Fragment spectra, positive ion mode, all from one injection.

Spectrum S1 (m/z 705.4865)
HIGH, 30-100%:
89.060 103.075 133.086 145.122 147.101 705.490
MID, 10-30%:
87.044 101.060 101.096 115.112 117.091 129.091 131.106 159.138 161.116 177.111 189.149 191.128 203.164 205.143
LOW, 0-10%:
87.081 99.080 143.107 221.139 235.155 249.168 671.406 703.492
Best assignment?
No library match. Ranked ion formulas (unconfirmed): C41H69O9+ (score 0.10, explains 100%). Fragments with one fitting formula: 89.060 C4H9O2+, 87.044 C4H7O2+. The spectrum may be mixed. Eluted at 2.1 min. Collision energy 20.

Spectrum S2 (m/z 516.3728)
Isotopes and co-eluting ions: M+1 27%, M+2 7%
HIGH, 30-100%:
89.060 [C4H9O2+] 103.076 [C5H11O2+] 133.086 [C6H13O3+] 229.144 [C12H21O4+] 464.283 485.312 516.374 [C24H54NO10+ (precursor)]
MID, 10-30%:
101.060 [C5H9O2+] 101.096 [C6H13O+] 115.112 [C7H15O+] 117.091 [C6H13O2+] 145.122 [C8H17O2+] 147.101 [C7H15O3+] 159.137 [C9H19O2+] 161.117 [C8H17O3+] 177.112 [C8H17O4+] 257.175 [C14H25O4+] 315.216 427.270 499.348 [C24H51O10+ (loss of NH3)] 503.323 506.854 514.363
LOW, 0-10%:
87.044 [C4H7O2+] 129.091 [C7H13O2+] 171.101 [C9H15O3+] 465.288 482.294
Annotation?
Tentative composition C24H54NO10+. The call may need more than this one scan. Confidence 0.75. Eluted at 2.1 min. Collision energy 20.

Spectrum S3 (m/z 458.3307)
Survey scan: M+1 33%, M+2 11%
HIGH, 30-100%:
89.060 [C4H9O2+] 103.076 [C5H11O2+] 133.086 [C6H13O3+] 147.101 [C7H15O3+] 257.174 441.306 [C21H45O9+ (loss of NH3)] 458.334 [C21H48NO9+ (precursor)]
MID, 10-30%:
87.045 [C4H7O2+] 101.060 [C5H9O2+] 101.096 [C6H13O+] 117.092 [C6H13O2+] 145.122 [C8H17O2+] 161.117 [C8H17O3+] 427.268 442.310 443.266
LOW, 0-10%:
73.065 [C4H9O+] 85.065 [C5H9O+] 87.080 [C5H11O+] 115.112 [C7H15O+] 171.101 [C9H15O3+] 177.112 [C8H17O4+] 191.126 [C9H19O4+] 205.143 [C10H21O4+] 425.254 439.328 456.319 456.352
Best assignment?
Tentative composition C21H48NO9+. Confidence 0.69. Eluted at 2.1 min. Collision energy 20.
Chance of each structure for C21H44O9 [M+NH4]+: CCCCOCCOCCOCCOCCOCCOCCOCCOCCOC (0.18); other (0.82)

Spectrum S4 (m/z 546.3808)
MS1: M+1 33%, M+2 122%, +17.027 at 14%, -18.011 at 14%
HIGH, 30-100%:
89.060 [C4H9O2+] 103.076 [C5H11O2+] 133.086 [C6H13O3+] 147.101 [C7H15O3+] 257.174 [C14H25O4+] 513.343 514.346 531.354 544.386 546.386 [C25H56NO11+ (precursor)]
MID, 10-30%:
101.060 [C5H9O2+] 101.096 [C6H13O+] 115.112 [C7H15O+] 117.091 [C6H13O2+] 131.106 [C7H15O2+] 145.122 [C8H17O2+] 159.139 [C9H19O2+] 161.117 [C8H17O3+] 171.101 [C9H15O3+] 177.112 [C8H17O4+] 189.113 [C9H17O4+] 191.128 [C9H19O4+] 343.248 427.270 529.342 532.356 535.875
LOW, 0-10%:
87.080 [C5H11O+]
What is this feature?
Ion C25H56NO11+, likely [M+NH4]+ of C25H52O11; structure open. A better scan would help confirm this. Confidence 0.86. Eluted at 2.1 min. Collision energy 20.

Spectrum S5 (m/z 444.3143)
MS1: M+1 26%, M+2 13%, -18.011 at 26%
HIGH, 30-100%:
89.060 [C4H9O2+] 103.075 [C5H11O2+] 133.086 [C6H13O3+] 427.290 [C20H43O9+ (loss of NH3)] 444.317 [C20H46NO9+ (precursor)]
MID, 10-30%:
87.044 [C4H7O2+] 101.060 [C5H9O2+] 117.091 [C6H13O2+] 147.102 [C7H15O3+] 161.117 [C8H17O3+] 177.112 [C8H17O4+] 257.174 425.312 428.293 442.338
LOW, 0-10%:
73.065 [C4H9O+] 87.080 [C5H11O+] 101.097 [C6H13O+] 115.112 [C7H15O+] 129.091 [C7H13O2+] 159.138 [C9H19O2+] 171.101 [C9H15O3+] 191.127 [C9H19O4+] 205.144 [C10H21O4+] 249.169 411.238 429.248 442.301
Best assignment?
Ion C20H46NO9+, likely [M+NH4]+ of C20H42O9; structure open. Likely class: Organooxygen compounds. Confidence 0.89. Eluted at 2.1 min. Collision energy 20.

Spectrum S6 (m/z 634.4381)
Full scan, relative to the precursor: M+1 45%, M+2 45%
HIGH, 30-100%:
89.060 [C4H9O2+] 103.076 [C5H11O2+] 133.086 [C6H13O3+] 147.102 [C7H15O3+] 177.112 [C8H17O4+] 632.444 634.437 [C29H64NO13+ (precursor)]
MID, 10-30%:
87.044 [C4H7O2+] 87.081 [C5H11O+] 101.060 [C5H9O2+] 101.096 [C6H13O+] 115.112 [C7H15O+] 117.091 [C6H13O2+] 131.107 [C7H15O2+] 145.122 [C8H17O2+] 159.138 [C9H19O2+] 161.118 [C8H17O3+] 191.128 [C9H19O4+] 205.142 [C10H21O4+] 631.447 631.772 631.951 632.112
LOW, 0-10%:
73.065 [C4H9O+] 129.091 [C7H13O2+] 235.154 [C11H23O5+] 617.411 [C29H61O13+ (loss of NH3)] 632.772
Best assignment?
Ion C29H64NO13+, likely [M+NH4]+ of C29H60O13; structure open. A better scan would help confirm this. Confidence 0.89. Eluted at 2.1 min. Collision energy 20.

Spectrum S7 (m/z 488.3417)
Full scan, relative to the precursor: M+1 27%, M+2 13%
HIGH, 30-100%:
89.060 [C4H9O2+] 103.076 [C5H11O2+] 133.086 [C6H13O3+] 147.101 [C7H15O3+] 229.143 [C12H21O4+] 457.279 471.315 [C22H47O10+ (loss of NH3)] 488.343 [C22H50NO10+ (precursor)]
MID, 10-30%:
87.044 [C4H7O2+] 101.060 [C5H9O2+] 101.097 [C6H13O+] 117.091 [C6H13O2+] 145.122 [C8H17O2+] 177.111 [C8H17O4+] 191.128 [C9H19O4+] 257.174 [C14H25O4+] 287.185 472.321 475.291 486.362
LOW, 0-10%:
73.065 [C4H9O+] 115.039 [C5H7O3+] 115.112 [C7H15O+] 161.117 [C8H17O3+] 171.101 [C9H15O3+] 399.239 469.336 477.834
Best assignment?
Tentative composition C22H50NO10+. Likely class: Organooxygen compounds. Confidence 0.69. Eluted at 2.1 min. Collision energy 20.
Chance of each structure for C22H46O10 [M+NH4]+: CCCOCCOCCOCCOCCOCCOCCOCCOCCOCCOC (0.26); CCCCOCCOCCOCCOCCOCCOCCOCCOCCOCCO (0.10); COCCOCCOCCOCCOCCOCCOCCOCCOCCOC(C)C (0.08); other (0.56)

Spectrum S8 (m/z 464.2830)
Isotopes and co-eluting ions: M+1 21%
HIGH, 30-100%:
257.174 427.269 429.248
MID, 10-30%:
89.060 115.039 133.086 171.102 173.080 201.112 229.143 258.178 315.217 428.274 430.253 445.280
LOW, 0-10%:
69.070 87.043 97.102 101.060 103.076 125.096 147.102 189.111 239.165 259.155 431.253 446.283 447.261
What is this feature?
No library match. No confident formula. Mass differences fit H2O + NH3 to 429.248. Fragments with one fitting formula: 97.102 C7H13+, 89.060 C4H9O2+, 69.070 C5H9+. Eluted at 2.1 min. Collision energy 20.

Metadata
Sample origin: Homo sapiens
MS platform: Bruker Impact II QqTOF
Study design: Serum metabolomics of adults with NAFLD-related cirrhosis, grouped as compensated or decompensated at baseline. The study asks whether serum metabolic signatures support gut microbial signatures of hepatic decompensation.
Material: serum
Clinical group: compensated NAFLD-related cirrhosis
Method: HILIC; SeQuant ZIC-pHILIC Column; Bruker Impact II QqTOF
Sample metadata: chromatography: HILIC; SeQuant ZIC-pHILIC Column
Study: Cirrhosis-related metabolomics study
Accession: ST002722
